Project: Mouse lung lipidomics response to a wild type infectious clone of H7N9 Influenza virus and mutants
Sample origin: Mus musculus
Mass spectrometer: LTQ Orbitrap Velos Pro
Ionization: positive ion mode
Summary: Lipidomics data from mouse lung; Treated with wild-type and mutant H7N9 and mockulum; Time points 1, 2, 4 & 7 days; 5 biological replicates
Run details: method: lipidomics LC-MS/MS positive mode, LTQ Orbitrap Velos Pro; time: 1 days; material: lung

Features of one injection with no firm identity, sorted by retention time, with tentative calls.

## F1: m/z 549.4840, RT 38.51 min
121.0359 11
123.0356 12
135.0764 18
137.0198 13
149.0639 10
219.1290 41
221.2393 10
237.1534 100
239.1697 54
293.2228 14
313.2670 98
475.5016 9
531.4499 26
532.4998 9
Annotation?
Ion formula C35H65O4+; adduct and structure open. A better scan would help confirm this. Much of the strong signal is not assigned to this ion.

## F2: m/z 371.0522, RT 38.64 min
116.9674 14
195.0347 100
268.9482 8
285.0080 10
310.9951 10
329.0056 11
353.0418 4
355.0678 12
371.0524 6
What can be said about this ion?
Likely metal adduct ion. A better scan would help confirm this. Confidence 0.76.

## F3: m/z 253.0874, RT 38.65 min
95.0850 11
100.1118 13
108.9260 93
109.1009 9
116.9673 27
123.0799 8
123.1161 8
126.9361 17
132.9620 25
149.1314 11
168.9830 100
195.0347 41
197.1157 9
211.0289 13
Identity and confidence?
Fragments with one fitting formula: 149.1314 C11H17+, 123.1161 C9H15+, 123.0799 C8H11O+, 109.1009 C8H13+, 95.0850 C7H11+.

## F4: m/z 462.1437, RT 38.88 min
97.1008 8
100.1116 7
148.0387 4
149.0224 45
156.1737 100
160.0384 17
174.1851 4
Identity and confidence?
Fragments with one fitting formula: 156.1737 C10H22N+, 100.1116 C6H14N+, 97.1008 C7H13+.

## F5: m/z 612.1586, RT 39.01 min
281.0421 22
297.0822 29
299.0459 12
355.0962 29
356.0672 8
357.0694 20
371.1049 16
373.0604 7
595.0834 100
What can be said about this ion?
Likely siloxane background ion. A better scan would help confirm this. Confidence 0.93.

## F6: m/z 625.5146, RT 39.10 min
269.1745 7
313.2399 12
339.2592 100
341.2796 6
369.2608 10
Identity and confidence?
Ion formula C41H69O4+; adduct and structure open. A better scan would help confirm this. Much of the strong signal is not assigned to this ion.

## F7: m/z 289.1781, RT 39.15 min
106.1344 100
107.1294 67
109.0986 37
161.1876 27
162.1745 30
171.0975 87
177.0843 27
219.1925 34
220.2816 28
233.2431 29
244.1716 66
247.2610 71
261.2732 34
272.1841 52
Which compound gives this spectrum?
Tentative composition C18H25O3+. A better scan would help confirm this. Much of the strong signal is not assigned to this ion.

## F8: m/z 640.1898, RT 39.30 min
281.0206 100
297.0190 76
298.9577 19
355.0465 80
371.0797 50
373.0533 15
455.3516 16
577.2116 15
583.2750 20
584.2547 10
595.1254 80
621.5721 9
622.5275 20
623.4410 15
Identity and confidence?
Likely siloxane background ion. A better scan would help confirm this. Confidence 0.93.

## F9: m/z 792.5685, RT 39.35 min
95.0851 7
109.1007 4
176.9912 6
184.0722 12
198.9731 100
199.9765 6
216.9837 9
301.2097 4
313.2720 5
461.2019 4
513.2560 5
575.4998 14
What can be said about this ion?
Main product ions: 575.4998 C37H67O4+, 184.0722 C5H15NO4P+, 95.0851 C7H11+. Tentative composition C42H83NO10P+. Confidence 0.62.

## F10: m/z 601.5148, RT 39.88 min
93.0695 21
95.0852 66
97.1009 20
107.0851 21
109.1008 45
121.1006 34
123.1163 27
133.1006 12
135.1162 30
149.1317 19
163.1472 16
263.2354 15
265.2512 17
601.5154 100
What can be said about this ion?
Main product ions: 121.1006 C9H13+, 109.1008 C8H13+, 95.0852 C7H11+. C39H69O4+; most likely C39H70O5 as [M+H-H2O]+. No structure assigned. Confidence 0.84.

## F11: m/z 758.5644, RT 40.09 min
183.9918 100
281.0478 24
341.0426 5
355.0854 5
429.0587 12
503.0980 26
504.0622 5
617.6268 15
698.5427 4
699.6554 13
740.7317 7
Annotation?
Tentative composition C42H81NO8P+. Confidence 0.89.

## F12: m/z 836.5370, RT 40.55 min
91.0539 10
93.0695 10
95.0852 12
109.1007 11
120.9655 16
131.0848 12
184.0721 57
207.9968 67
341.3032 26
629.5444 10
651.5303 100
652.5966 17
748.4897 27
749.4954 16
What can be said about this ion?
Fragment formulas: 748.4897 C42H71NO8P+, 652.5966 C44H78NO2+, 341.3032 C21H41O3+, 184.0721 C5H15NO4P+, 131.0848 C10H11+, 95.0852 C7H11+. Ion formula C46H79NO10P+; adduct and structure open. Confidence 1.00.

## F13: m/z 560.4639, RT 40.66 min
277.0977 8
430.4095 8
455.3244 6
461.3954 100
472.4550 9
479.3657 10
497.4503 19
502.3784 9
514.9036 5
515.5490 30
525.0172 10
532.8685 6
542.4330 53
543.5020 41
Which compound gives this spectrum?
Tentative composition C35H62NO4+. A better scan would help confirm this.

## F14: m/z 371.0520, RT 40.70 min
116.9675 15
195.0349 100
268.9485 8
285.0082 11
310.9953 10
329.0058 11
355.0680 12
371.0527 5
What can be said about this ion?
Likely metal adduct ion. A better scan would help confirm this. Confidence 0.76.

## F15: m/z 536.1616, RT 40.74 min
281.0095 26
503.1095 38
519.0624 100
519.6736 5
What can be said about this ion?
Likely siloxane background ion. A better scan would help confirm this. Confidence 0.93.

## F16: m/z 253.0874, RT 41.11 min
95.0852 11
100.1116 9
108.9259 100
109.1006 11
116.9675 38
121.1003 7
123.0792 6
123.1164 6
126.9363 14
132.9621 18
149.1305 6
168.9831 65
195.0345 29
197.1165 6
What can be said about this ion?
Fragments with one fitting formula: 123.1164 C9H15+, 121.1003 C9H13+, 109.1006 C8H13+, 95.0852 C7H11+.

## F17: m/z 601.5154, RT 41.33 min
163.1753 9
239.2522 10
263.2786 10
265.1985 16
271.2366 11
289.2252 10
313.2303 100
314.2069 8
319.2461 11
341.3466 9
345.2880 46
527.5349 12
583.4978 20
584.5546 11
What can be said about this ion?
Ion formula C39H69O4+; adduct and structure open. A better scan would help confirm this. Much of the strong signal is not assigned to this ion.

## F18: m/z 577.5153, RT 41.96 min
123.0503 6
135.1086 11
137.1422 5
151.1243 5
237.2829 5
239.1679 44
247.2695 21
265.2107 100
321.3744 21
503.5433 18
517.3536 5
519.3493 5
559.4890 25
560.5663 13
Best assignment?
Tentative composition C37H69O4+.

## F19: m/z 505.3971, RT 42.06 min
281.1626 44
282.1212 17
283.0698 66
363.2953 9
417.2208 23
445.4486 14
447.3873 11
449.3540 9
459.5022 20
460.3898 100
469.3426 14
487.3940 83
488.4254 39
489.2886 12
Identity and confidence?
Tentative composition C30H53N2O4+.

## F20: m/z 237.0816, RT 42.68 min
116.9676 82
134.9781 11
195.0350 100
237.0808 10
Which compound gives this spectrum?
Reads as calcium adduct ion (CaC8H21O3S+). Confidence 0.93.

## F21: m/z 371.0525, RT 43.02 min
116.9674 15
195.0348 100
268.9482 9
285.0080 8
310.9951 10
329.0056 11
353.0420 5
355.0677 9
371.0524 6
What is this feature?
Likely metal adduct ion. A better scan would help confirm this. Confidence 0.75.

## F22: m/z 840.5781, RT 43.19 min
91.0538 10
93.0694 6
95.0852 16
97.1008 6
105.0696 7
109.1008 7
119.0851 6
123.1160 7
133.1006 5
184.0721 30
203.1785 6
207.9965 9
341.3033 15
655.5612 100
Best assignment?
Fragments with one fitting formula: 123.1160 C9H15+, 109.1008 C8H13+, 105.0696 C8H9+, 95.0852 C7H11+, 91.0538 C7H7+.

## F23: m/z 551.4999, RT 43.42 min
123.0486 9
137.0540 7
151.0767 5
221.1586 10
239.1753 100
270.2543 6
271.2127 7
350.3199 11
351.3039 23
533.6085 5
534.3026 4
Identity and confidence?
Ion formula C35H67O4+; adduct and structure open. A better scan would help confirm this.

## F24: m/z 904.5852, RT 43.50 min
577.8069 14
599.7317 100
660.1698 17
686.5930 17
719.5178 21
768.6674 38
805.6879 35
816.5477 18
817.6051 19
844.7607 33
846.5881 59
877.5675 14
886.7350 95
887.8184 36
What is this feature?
Tentative composition C47H87NO13P+. Much of the strong signal is not assigned to this ion.

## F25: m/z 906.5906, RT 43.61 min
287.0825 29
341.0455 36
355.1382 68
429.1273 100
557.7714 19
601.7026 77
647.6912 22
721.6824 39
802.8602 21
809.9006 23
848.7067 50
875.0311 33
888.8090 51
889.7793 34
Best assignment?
Tentative composition C47H87NO13P+. The selected precursor is its M+2 isotope peak.

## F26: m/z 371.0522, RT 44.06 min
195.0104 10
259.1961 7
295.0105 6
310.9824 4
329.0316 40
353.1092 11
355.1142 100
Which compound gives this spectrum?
Likely metal adduct ion. A better scan would help confirm this. Confidence 0.76.

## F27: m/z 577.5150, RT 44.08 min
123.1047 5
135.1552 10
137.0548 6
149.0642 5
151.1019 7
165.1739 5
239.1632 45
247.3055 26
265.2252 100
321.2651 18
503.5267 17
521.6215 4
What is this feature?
Ion formula C37H69O4+; adduct and structure open. A better scan would help confirm this.

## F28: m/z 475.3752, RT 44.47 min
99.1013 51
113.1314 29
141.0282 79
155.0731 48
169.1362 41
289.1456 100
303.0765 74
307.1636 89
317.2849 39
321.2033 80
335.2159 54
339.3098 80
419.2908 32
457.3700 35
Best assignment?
Fragments: 321.2033 C19H29O4+, 113.1314 C8H17+. Tentative composition C30H51O4+. Much of the strong signal is not assigned to this ion.

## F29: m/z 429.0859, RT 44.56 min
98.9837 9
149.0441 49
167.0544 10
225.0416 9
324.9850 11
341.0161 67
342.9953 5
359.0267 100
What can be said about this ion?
Likely siloxane background ion. Confidence 0.95.
